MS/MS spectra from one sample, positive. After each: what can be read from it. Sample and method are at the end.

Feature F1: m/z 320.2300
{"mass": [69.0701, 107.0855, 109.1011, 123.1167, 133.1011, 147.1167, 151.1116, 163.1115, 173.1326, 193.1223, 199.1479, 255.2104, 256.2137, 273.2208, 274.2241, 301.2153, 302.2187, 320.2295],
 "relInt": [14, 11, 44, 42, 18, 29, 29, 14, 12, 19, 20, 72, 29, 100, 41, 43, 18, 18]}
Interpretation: Small ions: 151.1116 C10H15O+, 123.1167 C9H15+, 109.1011 C8H13+, 107.0855 C8H11+, 69.0701 C5H9+. Formula: undetermined. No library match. tR 4.5 min.

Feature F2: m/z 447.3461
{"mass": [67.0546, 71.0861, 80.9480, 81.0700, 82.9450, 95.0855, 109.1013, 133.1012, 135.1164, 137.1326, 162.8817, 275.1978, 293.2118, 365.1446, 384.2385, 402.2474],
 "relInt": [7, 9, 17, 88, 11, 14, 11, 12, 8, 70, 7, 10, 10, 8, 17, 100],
 "ion": ["C5H7+", "C5H11+", "", "C6H9+", "", "C7H11+", "C8H13+", "C10H13+", "C10H15+", "C10H17+", "", "", "C18H29O3+", "", "", ""]}
Interpretation: Tentative composition C28H47O4+. tR 5.2 min.

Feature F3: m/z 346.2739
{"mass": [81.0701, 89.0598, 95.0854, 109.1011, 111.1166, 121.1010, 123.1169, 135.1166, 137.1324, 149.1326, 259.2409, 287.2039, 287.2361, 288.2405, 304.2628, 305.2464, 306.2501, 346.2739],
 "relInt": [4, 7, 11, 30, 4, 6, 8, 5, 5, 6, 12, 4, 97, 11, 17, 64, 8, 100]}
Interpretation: Neutral losses: C2H2O to 304.2628. Tentative formulas, best first: C22H36NO2+, score 0.66. If right, neutral C22H35NO2, [M+H]+. If C22H36NO2+: assigned ions: 305.2464 C20H33O2+, 304.2628 C20H34NO+, 287.2361 C20H31O+, 259.2409 C19H31+, 149.1326 C11H17+, 137.1324 C10H17+, 135.1166 C10H15+, 123.1169 C9H15+, 121.1010 C9H13+, 111.1166 C8H15+, 109.1011 C8H13+, 95.0854 C7H11+, 81.0701 C6H9+. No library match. tR 4.4 min.

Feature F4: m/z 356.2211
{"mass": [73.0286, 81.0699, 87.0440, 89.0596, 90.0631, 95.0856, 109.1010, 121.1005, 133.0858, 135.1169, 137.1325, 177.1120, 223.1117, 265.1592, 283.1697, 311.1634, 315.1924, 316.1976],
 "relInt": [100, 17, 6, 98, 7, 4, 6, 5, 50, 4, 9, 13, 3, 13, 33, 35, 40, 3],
 "ion": ["C3H5O2+", "C6H9+", "C4H7O2+", "", "", "", "C8H13+", "C9H13+", "", "", "C10H17+", "", "", "C19H21O+ loss of C3H9NO2", "C19H23O2+ loss of C3H7NO", "C20H23O3+ loss of C2H7N", "", ""]}
Interpretation: Tentative composition C22H30NO3+. tR 4.4 min.

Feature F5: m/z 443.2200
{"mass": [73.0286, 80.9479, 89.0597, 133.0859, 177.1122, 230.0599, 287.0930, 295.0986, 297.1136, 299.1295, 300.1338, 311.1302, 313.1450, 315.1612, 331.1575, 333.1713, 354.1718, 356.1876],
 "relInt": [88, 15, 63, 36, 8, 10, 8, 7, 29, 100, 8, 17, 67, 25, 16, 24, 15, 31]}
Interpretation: Small ions: 133.0859 C6H13O3+, 89.0597 C4H9O2+, 73.0286 C3H5O2+. Formula: undetermined. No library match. tR 5.4 min.

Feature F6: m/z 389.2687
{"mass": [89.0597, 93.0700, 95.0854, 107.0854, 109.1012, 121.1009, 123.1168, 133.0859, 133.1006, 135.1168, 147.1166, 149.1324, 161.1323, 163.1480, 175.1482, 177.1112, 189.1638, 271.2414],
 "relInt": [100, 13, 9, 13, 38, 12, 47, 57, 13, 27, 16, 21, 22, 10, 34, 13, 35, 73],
 "ion": ["", "C7H9+", "C7H11+", "C8H11+", "C8H13+", "C9H13+", "C9H15+", "", "C10H13+", "C10H15+", "C11H15+", "C11H17+", "C12H17+", "C12H19+", "C13H19+", "", "C14H21+", "C20H31+"]}
Interpretation: Tentative composition C24H37O4+. Class: Prenol lipids. tR 5.3 min.

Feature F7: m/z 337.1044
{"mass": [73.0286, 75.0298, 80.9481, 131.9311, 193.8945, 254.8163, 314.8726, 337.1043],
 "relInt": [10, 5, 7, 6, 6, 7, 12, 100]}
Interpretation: Tentative composition C18H18NaO5+. Another ion of the same compound would help confirm this. tR 9.2 min.

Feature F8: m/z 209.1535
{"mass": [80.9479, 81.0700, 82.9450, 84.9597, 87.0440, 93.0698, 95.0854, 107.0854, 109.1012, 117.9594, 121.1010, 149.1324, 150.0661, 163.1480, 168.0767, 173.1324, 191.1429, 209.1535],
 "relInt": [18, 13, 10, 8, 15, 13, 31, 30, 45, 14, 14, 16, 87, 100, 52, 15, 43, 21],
 "ion": ["", "C6H9+", "", "", "C4H7O2+", "C7H9+", "C7H11+", "C8H11+", "C8H13+", "", "C9H13+ loss of C4H8O2", "C11H17+ loss of C2H4O2", "", "C12H19+ loss of CH2O2", "", "C13H17+ loss of 2 H2O", "C13H19O+ loss of H2O", "C13H21O2+ precursor"]}
Interpretation: Likely formula C13H20O2 ([M+H]+, ion C13H21O2+). tR 5.4 min.

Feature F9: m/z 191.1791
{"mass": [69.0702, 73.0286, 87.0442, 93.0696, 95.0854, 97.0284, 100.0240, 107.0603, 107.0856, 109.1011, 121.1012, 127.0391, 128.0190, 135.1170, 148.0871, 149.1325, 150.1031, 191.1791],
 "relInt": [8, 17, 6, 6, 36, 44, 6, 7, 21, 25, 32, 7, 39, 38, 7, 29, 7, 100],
 "ion": ["C5H9+", "", "", "C7H9+ loss of C7H14", "C7H11+ loss of C7H12", "", "", "", "C8H11+ loss of C6H12", "C8H13+ loss of C6H10", "C9H13+ loss of C5H10", "", "", "C10H15+ loss of C4H8", "", "C11H17+ loss of C3H6", "", "C14H23+ precursor"]}
Interpretation: The ion is C14H23+. tR 5.0 min.

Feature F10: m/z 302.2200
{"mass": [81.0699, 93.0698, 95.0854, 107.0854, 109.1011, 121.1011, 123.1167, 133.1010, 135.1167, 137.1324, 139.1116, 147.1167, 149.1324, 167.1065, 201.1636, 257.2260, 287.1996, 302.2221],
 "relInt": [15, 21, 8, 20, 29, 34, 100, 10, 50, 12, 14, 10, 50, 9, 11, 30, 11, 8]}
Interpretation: Small ions: 149.1324 C11H17+, 147.1167 C11H15+, 139.1116 C9H15O+, 137.1324 C10H17+, 135.1167 C10H15+, 133.1010 C10H13+, 123.1167 C9H15+, 121.1011 C9H13+, 109.1011 C8H13+, 107.0854 C8H11+, 95.0854 C7H11+, 93.0698 C7H9+, 81.0699 C6H9+. Formula: undetermined. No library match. tR 5.1 min.

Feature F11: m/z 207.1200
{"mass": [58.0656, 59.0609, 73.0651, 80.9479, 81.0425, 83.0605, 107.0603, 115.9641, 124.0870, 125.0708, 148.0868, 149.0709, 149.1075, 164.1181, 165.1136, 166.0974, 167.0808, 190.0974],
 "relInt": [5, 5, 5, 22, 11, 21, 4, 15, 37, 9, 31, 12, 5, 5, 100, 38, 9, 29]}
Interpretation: Small ions: 125.0708 C6H9N2O+, 124.0870 C6H10N3+, 83.0605 C4H7N2+. Formula: undetermined. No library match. tR 7.6 min.

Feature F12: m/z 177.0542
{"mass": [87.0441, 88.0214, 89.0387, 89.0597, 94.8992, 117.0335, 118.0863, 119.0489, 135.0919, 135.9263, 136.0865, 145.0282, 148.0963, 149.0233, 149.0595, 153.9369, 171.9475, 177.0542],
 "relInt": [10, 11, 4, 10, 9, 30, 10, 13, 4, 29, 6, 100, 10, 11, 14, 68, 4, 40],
 "ion": ["", "", "C7H5+ loss of C3H4O3", "", "", "C8H5O+ loss of C2H4O2", "", "C8H7O+ loss of C2H2O2", "", "", "", "C9H5O2+ loss of CH4O", "", "C8H5O3+ loss of C2H4", "C9H9O2+ loss of CO", "", "", "C10H9O3+ precursor"]}
Interpretation: Likely formula C10H8O3 ([M+H]+, ion C10H9O3+). tR 5.1 min.

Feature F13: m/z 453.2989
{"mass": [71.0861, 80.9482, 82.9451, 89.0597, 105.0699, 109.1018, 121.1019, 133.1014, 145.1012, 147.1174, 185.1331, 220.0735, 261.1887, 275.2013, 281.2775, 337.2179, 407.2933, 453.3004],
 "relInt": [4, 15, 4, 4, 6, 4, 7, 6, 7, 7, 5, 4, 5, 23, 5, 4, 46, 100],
 "ion": ["C5H11+", "", "", "", "C8H9+", "C8H13+", "C9H13+", "C10H13+", "C11H13+", "C11H15+", "C14H17+", "", "", "C18H27O2+", "", "", "C28H39O2+ loss of CH2O2", "C29H41O4+ precursor"]}
Interpretation: Tentative composition C29H41O4+. tR 4.9 min.
Chance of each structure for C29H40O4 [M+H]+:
CC1=C(O)C(O)C=C2C1=CC=C1C2(C)CCC2(C)C3CC(C)(C(=O)O)CCC3(C)CCC12C: 23%
other: 77%

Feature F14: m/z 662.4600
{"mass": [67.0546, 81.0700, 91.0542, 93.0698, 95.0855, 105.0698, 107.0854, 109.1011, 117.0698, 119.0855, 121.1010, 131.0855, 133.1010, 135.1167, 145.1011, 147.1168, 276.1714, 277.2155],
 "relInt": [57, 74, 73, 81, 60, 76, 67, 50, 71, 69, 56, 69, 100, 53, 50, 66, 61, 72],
 "ion": ["C5H7+", "C6H9+", "C7H7+", "C7H9+", "C7H11+", "C8H9+", "C8H11+", "C8H13+", "C9H9+", "C9H11+", "C9H13+", "C10H11+", "C10H13+", "C10H15+", "C11H13+", "C11H15+", "C17H24O3+•", "C18H29O2+"]}
Interpretation: Tentative composition C38H64NO8+. tR 5.2 min.

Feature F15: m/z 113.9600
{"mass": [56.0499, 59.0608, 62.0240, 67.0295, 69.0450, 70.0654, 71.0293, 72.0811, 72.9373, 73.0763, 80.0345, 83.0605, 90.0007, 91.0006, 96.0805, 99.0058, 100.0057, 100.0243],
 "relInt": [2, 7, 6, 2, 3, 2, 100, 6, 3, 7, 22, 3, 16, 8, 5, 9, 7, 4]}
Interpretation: Formula: undetermined. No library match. tR 5.3 min.

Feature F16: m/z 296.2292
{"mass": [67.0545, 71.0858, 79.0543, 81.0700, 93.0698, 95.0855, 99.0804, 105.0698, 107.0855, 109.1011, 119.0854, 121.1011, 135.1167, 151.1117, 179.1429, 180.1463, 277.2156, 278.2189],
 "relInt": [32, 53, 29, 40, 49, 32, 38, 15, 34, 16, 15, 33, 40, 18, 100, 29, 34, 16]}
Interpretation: A weak lead: FA 18:3;O, C18H30O3, [M+H]+. The selected precursor is its M+1 isotope peak. tR 4.5 min.

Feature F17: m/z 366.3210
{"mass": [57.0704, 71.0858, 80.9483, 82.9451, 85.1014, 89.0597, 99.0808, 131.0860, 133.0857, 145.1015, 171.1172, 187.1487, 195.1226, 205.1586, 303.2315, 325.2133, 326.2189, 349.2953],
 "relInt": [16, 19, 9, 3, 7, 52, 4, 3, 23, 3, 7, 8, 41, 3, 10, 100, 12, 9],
 "ion": ["C4H9+", "C5H11+", "", "", "C6H13+", "", "C6H11O+", "", "", "", "", "C14H19+", "C8H19O5+", "", "", "", "", "C19H41O5+ loss of NH3"]}
Interpretation: Likely formula C19H40O5 ([M+NH4]+, ion C19H44NO5+). Class: Organooxygen compounds. A better scan would help confirm this. tR 4.7 min.
Chance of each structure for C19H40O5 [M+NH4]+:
2-[2-[2-(2-undecoxyethoxy)ethoxy]ethoxy]ethanol, CCCCCCCCCCCOCCOCCOCCOCCO: 40%
other: 60%

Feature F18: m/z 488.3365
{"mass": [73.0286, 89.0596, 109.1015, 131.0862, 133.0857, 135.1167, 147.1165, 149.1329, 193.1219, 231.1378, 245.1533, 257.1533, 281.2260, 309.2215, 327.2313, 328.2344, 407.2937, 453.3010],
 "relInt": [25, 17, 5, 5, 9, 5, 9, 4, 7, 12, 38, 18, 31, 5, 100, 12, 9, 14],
 "ion": ["C3H5O2+", "", "C8H13+", "C10H11+", "", "C10H15+", "C11H15+", "C11H17+", "C12H17O2+", "C15H19O2+", "C16H21O2+", "C17H21O2+", "C21H29+", "C22H29O+", "C22H31O2+", "", "C28H39O2+ loss of CH7NO3", "C29H41O4+ loss of H2O + NH3"]}
Interpretation: Tentative composition C29H46NO5+. Another ion of the same compound would help confirm this. tR 4.9 min.

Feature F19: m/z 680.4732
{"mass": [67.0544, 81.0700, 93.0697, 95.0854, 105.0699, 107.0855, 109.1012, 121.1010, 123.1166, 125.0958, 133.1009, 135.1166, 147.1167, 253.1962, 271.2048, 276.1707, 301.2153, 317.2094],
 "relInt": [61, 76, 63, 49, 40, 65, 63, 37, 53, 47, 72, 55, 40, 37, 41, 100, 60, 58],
 "ion": ["C5H7+", "C6H9+", "C7H9+", "C7H11+", "C8H9+", "C8H11+", "C8H13+", "C9H13+", "C9H15+", "C8H13O+", "C10H13+", "C10H15+", "C11H15+", "", "C19H27O+", "", "C20H29O2+", ""]}
Interpretation: Tentative composition C38H66NO9+. tR 5.0 min.

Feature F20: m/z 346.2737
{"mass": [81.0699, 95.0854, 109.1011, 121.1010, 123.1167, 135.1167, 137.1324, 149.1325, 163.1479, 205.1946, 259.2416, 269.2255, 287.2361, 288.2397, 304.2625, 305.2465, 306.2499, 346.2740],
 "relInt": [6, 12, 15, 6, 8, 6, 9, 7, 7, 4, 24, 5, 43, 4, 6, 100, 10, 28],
 "ion": ["C6H9+", "C7H11+", "C8H13+", "C9H13+", "C9H15+", "C10H15+", "C10H17+", "C11H17+", "C12H19+", "", "C19H31+ loss of C3H5NO2", "C20H29+ loss of C2H7NO2", "C20H31O+ loss of C2H5NO", "", "C20H34NO+ loss of C2H2O", "C20H33O2+ loss of C2H3N", "", "C22H36NO2+ precursor"]}
Interpretation: Tentative composition C22H36NO2+. Another ion of the same compound would help confirm this. tR 5.4 min.

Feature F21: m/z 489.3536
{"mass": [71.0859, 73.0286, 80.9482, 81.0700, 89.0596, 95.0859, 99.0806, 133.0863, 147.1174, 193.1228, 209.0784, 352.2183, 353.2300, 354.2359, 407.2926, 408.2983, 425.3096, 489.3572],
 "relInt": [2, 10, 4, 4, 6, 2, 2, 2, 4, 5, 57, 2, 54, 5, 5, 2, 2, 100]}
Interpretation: Small ions: 89.0596 C4H9O2+, 81.0700 C6H9+, 73.0286 C3H5O2+. Tentative formulas, best first: C28H50NaO5+, score 0.10. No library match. tR 5.2 min.

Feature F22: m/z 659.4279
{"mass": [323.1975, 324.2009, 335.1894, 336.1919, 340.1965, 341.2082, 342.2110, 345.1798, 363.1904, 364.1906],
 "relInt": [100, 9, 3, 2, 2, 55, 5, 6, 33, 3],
 "ion": ["C20H28NaO2+", "", "", "", "", "C20H30NaO3+", "", "", "", ""]}
Interpretation: Tentative composition C40H60NaO6+. tR 4.4 min.

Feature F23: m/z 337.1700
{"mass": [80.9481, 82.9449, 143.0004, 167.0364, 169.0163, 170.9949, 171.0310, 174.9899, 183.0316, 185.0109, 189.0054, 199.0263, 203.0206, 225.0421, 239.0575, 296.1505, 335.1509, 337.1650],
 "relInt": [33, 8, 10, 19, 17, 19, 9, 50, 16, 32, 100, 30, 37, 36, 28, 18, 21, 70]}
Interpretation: Probably not a sample metabolite as such: nickel adduct ion, NiC15H35O2S+. tR 5.4 min.

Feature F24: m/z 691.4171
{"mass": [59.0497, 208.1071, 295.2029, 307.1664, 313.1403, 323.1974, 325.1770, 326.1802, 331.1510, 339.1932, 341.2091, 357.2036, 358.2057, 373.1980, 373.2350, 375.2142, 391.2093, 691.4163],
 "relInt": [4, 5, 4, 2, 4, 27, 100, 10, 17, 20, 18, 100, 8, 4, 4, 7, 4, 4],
 "ion": ["C3H7O+", "", "", "", "", "C20H28NaO2+", "C19H26NaO3+", "", "C17H24NaO5+", "C20H28NaO3+", "C20H30NaO3+", "C20H30NaO4+", "", "", "", "C20H32NaO5+", "", "C40H60NaO8+ precursor"]}
Interpretation: Tentative composition C40H60NaO8+. tR 5.7 min.

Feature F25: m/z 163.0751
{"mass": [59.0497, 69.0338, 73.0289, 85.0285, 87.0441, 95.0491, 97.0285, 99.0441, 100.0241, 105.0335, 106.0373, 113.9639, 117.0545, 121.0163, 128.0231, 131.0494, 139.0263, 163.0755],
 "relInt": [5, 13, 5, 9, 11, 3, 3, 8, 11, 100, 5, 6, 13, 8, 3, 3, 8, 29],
 "ion": ["C3H7O+", "C4H5O+ loss of C6H6O", "C3H5O2+ loss of C7H6", "C4H5O2+ loss of C6H6", "C4H7O2+ loss of C6H4", "", "", "C5H7O2+ loss of C5H4", "", "C7H5O+ loss of C3H6O", "", "", "", "", "", "", "", "C10H11O2+ precursor"]}
Interpretation: Likely formula C10H10O2 ([M+H]+, ion C10H11O2+). tR 4.4 min.
Chance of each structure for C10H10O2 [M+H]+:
Benzoylacetone, CC(=O)CC(=O)c1ccccc1: 25%
Allyl benzoate, C=CCOC(=O)c1ccccc1: 20%
1-(7-methoxycyclohepta-1,3,4,6-tetraen-1-yl)ethanone, COC1=CC=C=CC=C1C(C)=O: 11%
3-hydroxy-1-phenylbut-3-en-1-one, C=C(O)CC(=O)c1ccccc1: 7%
other: 37%

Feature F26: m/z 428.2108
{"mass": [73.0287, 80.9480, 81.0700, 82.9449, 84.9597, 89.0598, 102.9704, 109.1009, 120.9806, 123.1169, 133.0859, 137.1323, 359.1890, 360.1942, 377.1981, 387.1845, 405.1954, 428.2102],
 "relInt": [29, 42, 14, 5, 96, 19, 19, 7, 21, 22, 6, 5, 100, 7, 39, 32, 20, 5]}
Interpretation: Small ions: 137.1323 C10H17+, 133.0859 C6H13O3+, 123.1169 C9H15+, 109.1009 C8H13+, 89.0598 C4H9O2+, 81.0700 C6H9+, 73.0287 C3H5O2+. Formula: undetermined. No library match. tR 5.2 min.

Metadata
Source given for the study: environmental samples
Acquired on: Q Exactive
Study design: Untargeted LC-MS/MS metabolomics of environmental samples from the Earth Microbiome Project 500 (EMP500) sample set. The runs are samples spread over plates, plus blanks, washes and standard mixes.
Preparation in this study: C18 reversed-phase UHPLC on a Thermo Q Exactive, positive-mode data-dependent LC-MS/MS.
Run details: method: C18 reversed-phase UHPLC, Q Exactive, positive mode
Data set: EMP 500 Metabolomics
MassIVE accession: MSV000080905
